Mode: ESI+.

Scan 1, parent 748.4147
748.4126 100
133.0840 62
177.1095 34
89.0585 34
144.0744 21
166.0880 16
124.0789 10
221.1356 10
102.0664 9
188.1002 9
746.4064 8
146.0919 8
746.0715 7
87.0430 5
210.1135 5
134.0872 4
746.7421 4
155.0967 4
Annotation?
Fragments with one fitting formula: 89.0585 C4H9O2+, 87.0430 C4H7O2+. Possible markers: 89.0585 (polyethylene glycol unit). Formula: undetermined. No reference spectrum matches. Elutes at 5.1 min.

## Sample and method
Sample origin: Homo sapiens
Acquired on: maXis
Preparation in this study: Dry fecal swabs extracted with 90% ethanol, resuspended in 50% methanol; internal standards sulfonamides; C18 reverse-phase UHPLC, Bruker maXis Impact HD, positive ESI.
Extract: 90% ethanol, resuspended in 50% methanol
Material: feces (swab extract)
Method: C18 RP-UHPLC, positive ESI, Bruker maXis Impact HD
Title: feeding study
